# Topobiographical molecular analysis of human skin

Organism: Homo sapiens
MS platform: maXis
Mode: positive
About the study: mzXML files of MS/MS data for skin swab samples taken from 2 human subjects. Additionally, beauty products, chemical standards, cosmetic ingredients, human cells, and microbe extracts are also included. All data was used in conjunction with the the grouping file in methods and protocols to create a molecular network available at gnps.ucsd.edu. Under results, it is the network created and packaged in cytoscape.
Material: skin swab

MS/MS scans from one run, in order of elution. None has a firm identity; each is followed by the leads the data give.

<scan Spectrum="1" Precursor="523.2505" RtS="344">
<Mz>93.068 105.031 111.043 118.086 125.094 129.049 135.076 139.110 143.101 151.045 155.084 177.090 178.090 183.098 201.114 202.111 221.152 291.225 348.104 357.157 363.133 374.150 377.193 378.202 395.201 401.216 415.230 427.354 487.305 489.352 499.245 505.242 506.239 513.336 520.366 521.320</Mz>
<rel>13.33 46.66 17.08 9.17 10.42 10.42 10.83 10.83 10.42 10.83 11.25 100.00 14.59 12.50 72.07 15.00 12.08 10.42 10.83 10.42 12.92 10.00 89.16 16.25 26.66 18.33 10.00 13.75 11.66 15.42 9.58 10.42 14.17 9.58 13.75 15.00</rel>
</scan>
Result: Tentative composition C27H39O10+. A better scan would help confirm this.
Annotated peaks: 93.068 C7H9+; 111.043 C6H7O2+; 125.094 C8H13O+; 139.110 C9H15O+; 155.084 C12H11+; 177.090 C11H13O2+; 221.152 C14H21O2+; 377.193 C21H29O6+ loss of C6H10O4; 395.201 C21H31O7+ loss of C6H8O3; 401.216 C20H33O8+ loss of C7H6O2; 415.230 C21H35O8+ loss of C6H4O2; 505.242 C27H37O9+ loss of H2O

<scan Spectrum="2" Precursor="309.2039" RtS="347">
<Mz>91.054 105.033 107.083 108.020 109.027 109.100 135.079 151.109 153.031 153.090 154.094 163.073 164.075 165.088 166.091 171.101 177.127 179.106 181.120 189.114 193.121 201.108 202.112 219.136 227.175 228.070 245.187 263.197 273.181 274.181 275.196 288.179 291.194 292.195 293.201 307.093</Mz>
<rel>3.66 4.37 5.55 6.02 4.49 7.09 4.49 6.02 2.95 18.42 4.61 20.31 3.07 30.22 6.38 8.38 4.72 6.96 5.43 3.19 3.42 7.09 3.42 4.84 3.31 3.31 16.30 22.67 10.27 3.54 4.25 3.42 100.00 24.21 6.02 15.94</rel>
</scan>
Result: C18H29O4+; most likely C18H28O4 as [M+H]+. No structure assigned.
Annotated peaks: 105.033 C7H5O+; 107.083 C8H11+; 109.027 C6H5O2+; 109.100 C8H13+; 135.079 C9H11O+ loss of C9H18O3; 151.109 C10H15O+ loss of C8H14O3; 153.090 C9H13O2+ loss of C9H16O2; 163.073 C10H11O2+ loss of C8H18O2; 171.101 C9H15O3+ loss of C9H14O; 177.127 C12H17O+ loss of C6H12O3; 179.106 C11H15O2+ loss of C7H14O2; 181.120 C11H17O2+ loss of C7H12O2; 219.136 C14H19O2+ loss of C4H10O2; 245.187 C17H25O+ loss of CH2O2 + H2O; 263.197 C17H27O2+ loss of CH2O2; 273.181 C18H25O2+ loss of 2 H2O; 291.194 C18H27O3+ loss of H2O

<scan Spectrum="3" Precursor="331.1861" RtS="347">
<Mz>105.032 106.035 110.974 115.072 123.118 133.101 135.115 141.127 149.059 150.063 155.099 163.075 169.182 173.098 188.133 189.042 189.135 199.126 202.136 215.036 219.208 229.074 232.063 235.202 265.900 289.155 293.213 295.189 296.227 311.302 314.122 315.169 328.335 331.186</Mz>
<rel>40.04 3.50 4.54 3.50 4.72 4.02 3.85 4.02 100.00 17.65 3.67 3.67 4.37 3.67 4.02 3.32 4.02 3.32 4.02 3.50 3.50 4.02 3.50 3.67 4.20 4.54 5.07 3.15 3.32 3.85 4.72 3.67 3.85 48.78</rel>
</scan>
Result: Tentatively 2-(2-heptoxyethoxy)ethyl benzoate, CCCCCCCOCCOCCOC(=O)c1ccccc1 (C18H28O4, [M+Na]+).
Possible structures for C18H28O4 [M+Na]+ (probability): 54% 2-(2-heptoxyethoxy)ethyl benzoate, CCCCCCCOCCOCCOC(=O)c1ccccc1; 46% other
Annotated peaks: 133.101 C10H13+ loss of C8H15NaO4; 141.127 C9H17O+ loss of C9H11NaO3; 149.059 C9H9O2+ loss of C9H19NaO2; 331.186 C18H28NaO4+ (precursor)

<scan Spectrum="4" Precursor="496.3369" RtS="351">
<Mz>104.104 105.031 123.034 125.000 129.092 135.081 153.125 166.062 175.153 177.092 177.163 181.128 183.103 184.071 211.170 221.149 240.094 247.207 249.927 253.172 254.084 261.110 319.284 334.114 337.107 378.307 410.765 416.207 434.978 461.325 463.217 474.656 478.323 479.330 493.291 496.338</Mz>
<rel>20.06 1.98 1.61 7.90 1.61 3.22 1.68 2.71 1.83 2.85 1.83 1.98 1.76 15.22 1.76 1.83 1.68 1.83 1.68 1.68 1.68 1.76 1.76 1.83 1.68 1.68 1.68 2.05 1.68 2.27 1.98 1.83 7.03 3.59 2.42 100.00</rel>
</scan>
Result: The ion is C24H51NO7P+.
Annotated peaks: 105.031 C7H5O+; 125.000 C2H6O4P+; 135.081 C9H11O+; 166.062 C5H13NO3P+; 177.092 C11H13O2+; 177.163 C13H21+; 184.071 C5H15NO4P+; 211.170 C13H23O2+; 247.207 C17H27O+; 319.284 C18H39O4+ loss of C6H12NO3P; 378.307 C20H45NO3P+ loss of C4H6O4; 478.323 C24H49NO6P+ loss of H2O; 496.338 C24H51NO7P+ (precursor)

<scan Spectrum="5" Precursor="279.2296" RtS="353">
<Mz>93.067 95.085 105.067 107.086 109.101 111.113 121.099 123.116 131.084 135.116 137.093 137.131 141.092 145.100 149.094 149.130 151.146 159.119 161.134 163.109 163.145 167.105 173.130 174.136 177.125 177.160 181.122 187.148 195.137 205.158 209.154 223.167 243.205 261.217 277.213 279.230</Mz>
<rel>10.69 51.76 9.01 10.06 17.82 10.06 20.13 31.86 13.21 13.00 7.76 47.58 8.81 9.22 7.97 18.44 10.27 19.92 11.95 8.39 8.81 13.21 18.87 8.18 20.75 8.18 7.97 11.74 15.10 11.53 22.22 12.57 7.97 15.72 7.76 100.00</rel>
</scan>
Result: Tentative composition C18H31O2+. A better scan would help confirm this.
Annotated peaks: 93.067 C7H9+ loss of C11H22O2; 95.085 C7H11+ loss of C11H20O2; 107.086 C8H11+ loss of C10H20O2; 109.101 C8H13+ loss of C10H18O2; 121.099 C9H13+ loss of C9H18O2; 123.116 C9H15+ loss of C9H16O2; 131.084 C10H11+ loss of C8H20O2; 135.116 C10H15+ loss of C8H16O2; 137.093 C9H13O+ loss of C9H18O; 137.131 C10H17+ loss of C8H14O2; 145.100 C11H13+ loss of C7H18O2; 149.094 C10H13O+ loss of C8H18O; 149.130 C11H17+ loss of C7H14O2; 151.146 C11H19+ loss of C7H12O2; 163.109 C11H15O+ loss of C7H16O; 167.105 C10H15O2+ loss of C8H16; 177.125 C12H17O+ loss of C6H14O; 181.122 C11H17O2+ loss of C7H14; 195.137 C12H19O2+ loss of C6H12; 205.158 C14H21O+ loss of C4H10O; 209.154 C13H21O2+ loss of C5H10; 223.167 C14H23O2+ loss of C4H8; 261.217 C18H29O+ loss of H2O; 279.230 C18H31O2+ (precursor)

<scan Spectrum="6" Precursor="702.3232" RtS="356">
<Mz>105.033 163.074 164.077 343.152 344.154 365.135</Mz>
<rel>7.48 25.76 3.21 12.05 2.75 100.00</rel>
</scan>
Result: Tentatively Di(propylene glycol) dibenzoate, CC(COCC(C)OC(=O)c1ccccc1)OC(=O)c1ccccc1 (C20H22O5, [2M+NH4]+). Another ion of the same compound would help confirm this.
Annotated peaks: 105.033 C7H5O+; 163.074 C10H11O2+; 343.152 C20H23O5+

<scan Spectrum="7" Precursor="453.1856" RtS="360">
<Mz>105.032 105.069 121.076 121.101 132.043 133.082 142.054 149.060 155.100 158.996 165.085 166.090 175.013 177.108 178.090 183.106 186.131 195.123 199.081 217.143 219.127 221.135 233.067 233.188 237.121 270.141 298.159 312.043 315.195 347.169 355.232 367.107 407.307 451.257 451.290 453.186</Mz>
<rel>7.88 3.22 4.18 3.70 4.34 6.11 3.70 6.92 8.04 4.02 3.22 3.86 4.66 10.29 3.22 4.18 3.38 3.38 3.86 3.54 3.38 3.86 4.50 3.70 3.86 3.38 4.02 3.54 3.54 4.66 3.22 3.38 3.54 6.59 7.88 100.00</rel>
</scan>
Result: Tentative composition C24H30NaO7+. Another ion of the same compound would help confirm this.

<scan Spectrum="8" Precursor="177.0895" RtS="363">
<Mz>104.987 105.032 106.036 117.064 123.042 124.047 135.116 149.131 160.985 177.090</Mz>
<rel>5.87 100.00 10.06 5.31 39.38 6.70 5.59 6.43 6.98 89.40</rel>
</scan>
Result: Tentative composition C11H13O2+. May be an in-source fragment.
Annotated peaks: 105.032 C7H5O+ loss of C4H8O; 123.042 C7H7O2+ loss of C4H6; 177.090 C11H13O2+ (precursor)

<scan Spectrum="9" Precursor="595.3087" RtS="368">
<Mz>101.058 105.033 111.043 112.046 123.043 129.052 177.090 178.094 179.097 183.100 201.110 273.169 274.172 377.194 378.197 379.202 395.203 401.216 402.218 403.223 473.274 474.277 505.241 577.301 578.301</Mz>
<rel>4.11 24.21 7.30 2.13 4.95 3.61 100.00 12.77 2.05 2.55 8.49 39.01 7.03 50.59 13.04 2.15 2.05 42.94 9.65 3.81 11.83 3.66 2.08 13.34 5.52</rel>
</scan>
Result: Tentative composition C31H47O11+.
Annotated peaks: 101.058 C5H9O2+; 105.033 C7H5O+; 111.043 C6H7O2+; 123.043 C7H7O2+; 177.090 C11H13O2+; 201.110 C10H17O4+; 273.169 C14H25O5+; 377.194 C21H29O6+; 401.216 C20H33O8+ loss of C11H14O3; 473.274 C24H41O9+ loss of C7H6O2; 577.301 C31H45O10+ loss of H2O

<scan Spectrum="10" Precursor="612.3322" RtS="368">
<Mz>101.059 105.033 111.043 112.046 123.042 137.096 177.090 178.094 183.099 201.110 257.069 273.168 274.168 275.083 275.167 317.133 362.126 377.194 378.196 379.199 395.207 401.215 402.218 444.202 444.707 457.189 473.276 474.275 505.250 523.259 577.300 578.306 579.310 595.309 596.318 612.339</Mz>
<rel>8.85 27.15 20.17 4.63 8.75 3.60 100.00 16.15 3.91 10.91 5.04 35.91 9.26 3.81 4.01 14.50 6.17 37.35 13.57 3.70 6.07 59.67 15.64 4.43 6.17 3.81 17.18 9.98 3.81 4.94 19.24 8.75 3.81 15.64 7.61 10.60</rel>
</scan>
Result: C31H50NO11+; most likely C31H46O11 as [M+NH4]+. No structure assigned.
Annotated peaks: 101.059 C5H9O2+; 105.033 C7H5O+; 111.043 C6H7O2+; 123.042 C7H7O2+; 177.090 C11H13O2+; 201.110 C10H17O4+; 273.168 C14H25O5+; 377.194 C21H29O6+; 395.207 C21H31O7+; 401.215 C20H33O8+; 473.276 C24H41O9+ loss of C7H9NO2; 577.300 C31H45O10+ loss of H2O + NH3; 595.309 C31H47O11+ loss of NH3; 612.339 C31H50NO11+ (precursor)

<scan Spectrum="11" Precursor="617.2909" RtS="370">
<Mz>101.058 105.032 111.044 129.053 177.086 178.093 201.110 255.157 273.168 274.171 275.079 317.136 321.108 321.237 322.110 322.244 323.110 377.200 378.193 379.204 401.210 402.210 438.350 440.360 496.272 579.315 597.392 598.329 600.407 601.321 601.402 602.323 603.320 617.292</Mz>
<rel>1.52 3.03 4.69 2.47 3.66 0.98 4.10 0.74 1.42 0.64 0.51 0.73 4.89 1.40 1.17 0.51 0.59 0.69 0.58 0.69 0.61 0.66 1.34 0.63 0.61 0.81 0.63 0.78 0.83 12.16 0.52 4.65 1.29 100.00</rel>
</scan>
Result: C31H46NaO11+; most likely C31H46O11 as [M+Na]+. No structure assigned. Another ion of the same compound would help confirm this.
Annotated peaks: 101.058 C5H9O2+; 105.032 C7H5O+; 111.044 C6H7O2+; 177.086 C9H14NaO2+; 379.204 C19H32NaO6+; 617.292 C31H46NaO11+ (precursor)

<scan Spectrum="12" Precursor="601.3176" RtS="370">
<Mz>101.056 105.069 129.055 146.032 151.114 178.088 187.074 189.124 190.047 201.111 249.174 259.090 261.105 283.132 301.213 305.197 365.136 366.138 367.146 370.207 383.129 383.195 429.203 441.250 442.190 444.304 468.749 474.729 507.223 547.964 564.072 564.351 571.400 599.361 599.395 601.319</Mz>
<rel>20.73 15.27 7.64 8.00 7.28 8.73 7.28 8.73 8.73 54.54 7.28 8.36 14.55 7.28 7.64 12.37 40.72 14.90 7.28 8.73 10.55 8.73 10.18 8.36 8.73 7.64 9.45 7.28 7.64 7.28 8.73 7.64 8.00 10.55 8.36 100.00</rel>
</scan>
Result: The ion is C30H49O12+. A better scan would help confirm this.

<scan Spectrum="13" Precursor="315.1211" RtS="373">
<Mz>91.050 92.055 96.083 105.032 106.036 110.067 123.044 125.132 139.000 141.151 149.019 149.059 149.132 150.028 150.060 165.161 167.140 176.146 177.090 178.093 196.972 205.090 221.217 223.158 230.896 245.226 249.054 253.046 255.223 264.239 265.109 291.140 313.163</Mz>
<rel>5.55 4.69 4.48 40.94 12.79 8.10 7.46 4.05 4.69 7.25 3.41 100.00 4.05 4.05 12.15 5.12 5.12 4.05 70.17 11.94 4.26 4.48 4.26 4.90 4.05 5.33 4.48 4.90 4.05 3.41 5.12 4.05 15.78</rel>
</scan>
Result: [M+H]+ of C18H18O5, probably Diethylene glycol dibenzoate, O=C(OCCOCCOC(=O)c1ccccc1)c1ccccc1.
Possible structures for C18H18O5 [M+H]+ (probability): 84% Diethylene glycol dibenzoate, O=C(OCCOCCOC(=O)c1ccccc1)c1ccccc1; 16% other
Annotated peaks: 105.032 C7H5O+ benzoyl; 123.044 C7H7O2+ loss of C11H12O3; 149.059 C9H9O2+ loss of C9H10O3; 177.090 C11H13O2+ loss of C7H6O3; 249.054 C16H9O3+ loss of C2H10O2; 253.046 C15H9O4+ loss of C3H10O

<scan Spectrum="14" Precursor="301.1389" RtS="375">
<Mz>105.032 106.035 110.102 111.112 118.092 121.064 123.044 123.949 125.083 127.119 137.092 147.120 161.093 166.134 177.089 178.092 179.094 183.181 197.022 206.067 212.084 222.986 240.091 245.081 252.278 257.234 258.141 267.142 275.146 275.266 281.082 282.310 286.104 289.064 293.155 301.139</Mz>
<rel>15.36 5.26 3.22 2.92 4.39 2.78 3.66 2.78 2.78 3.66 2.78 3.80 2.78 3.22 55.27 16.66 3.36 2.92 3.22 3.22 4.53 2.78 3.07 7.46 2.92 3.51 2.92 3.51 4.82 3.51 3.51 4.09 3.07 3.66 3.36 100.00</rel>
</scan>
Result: Tentative composition C16H22NaO4+. A better scan would help confirm this.
Annotated peaks: 105.032 C7H5O+ loss of C9H17NaO3; 121.064 C8H9O+ loss of C8H13NaO3; 123.044 C7H7O2+ loss of C9H15NaO2; 137.092 C7H14NaO+ loss of C9H8O3; 301.139 C16H22NaO4+ (precursor)

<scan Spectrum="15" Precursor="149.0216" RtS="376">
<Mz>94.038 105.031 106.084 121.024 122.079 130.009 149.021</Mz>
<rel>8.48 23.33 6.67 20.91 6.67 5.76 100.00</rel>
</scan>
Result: Tentative composition C8H5O3+. A better scan would help confirm this.

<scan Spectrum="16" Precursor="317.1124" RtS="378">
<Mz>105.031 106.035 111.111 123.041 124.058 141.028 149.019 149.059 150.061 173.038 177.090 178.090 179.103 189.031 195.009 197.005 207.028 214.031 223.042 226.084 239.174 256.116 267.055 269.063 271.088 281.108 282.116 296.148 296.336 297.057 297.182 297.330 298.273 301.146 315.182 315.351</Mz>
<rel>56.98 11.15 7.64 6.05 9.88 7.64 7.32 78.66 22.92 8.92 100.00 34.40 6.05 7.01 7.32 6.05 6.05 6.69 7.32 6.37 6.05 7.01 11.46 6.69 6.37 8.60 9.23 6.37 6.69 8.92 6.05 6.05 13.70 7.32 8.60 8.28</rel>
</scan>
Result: C15H22ClO5+; most likely C15H21ClO5 as [M+H]+. No structure assigned. A better scan would help confirm this.
Possible structures for C15H21ClO5 [M+H]+ (probability): 11% 2-[2-[2-(2-chloroethoxy)ethoxy]ethoxy]ethyl benzoate, O=C(OCCOCCOCCOCCCl)c1ccccc1 (in silico); 89% other
Annotated peaks: 105.031 C7H5O+; 149.059 C9H9O2+ loss of C6H13ClO3; 177.090 C11H13O2+ loss of C4H9ClO3; 189.031 C8H10ClO3+ loss of C7H12O2
